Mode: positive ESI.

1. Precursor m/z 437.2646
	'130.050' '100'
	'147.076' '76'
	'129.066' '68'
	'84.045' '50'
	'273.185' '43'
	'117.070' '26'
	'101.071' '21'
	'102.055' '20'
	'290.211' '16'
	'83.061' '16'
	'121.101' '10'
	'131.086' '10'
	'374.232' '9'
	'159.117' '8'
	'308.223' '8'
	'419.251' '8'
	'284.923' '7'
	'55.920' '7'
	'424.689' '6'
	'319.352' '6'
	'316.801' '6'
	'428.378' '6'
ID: Ion C23H37N2O6+, likely [M+H]+ of C23H36N2O6; structure open. (p = 0.75). Retention 12.0 min.
Fragment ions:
- m/z 83.061 C4H7N2+
- m/z 84.045 C4H6NO+
- m/z 101.071 C4H9N2O+
- m/z 102.055 C4H8NO2+
- m/z 117.070 C9H9+
- m/z 121.101 C9H13+
- m/z 129.066 C5H9N2O2+
- m/z 130.050 C5H8NO3+
- m/z 131.086 C10H11+
- m/z 147.076 C5H11N2O3+
- m/z 159.117 C12H15+
- m/z 273.185 C18H25O2+ (loss of C5H12N2O4)
- m/z 290.211 C18H28NO2+ (loss of C5H9NO4)
- m/z 308.223 C18H30NO3+ (loss of C5H7NO3)

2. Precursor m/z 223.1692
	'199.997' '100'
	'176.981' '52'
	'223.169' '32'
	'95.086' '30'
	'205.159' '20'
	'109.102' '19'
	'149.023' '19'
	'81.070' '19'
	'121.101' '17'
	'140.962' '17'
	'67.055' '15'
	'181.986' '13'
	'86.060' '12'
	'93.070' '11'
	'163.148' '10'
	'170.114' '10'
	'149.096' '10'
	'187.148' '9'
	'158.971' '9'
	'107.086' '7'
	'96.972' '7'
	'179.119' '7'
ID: Ion formula C14H23O2+; adduct and structure open. Some main peaks are unassigned, so the spectrum may be mixed. Retention 12.0 min.

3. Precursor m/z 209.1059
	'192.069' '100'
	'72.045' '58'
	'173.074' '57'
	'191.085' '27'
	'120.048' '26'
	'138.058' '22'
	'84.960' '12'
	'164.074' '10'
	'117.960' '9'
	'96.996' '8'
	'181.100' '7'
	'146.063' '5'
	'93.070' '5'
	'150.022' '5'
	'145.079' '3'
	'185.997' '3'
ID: Fragments with one fitting formula: 93.070 C7H9+, 72.045 C3H6NO+. Retention 12.1 min.

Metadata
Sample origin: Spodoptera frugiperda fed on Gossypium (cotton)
Mass spectrometer: Q Exactive
Preparation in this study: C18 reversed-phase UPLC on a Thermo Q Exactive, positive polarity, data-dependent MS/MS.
Material: larval midgut content
Method: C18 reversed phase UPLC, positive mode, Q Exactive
Study: Massive Cotton pos gutcontent faeces
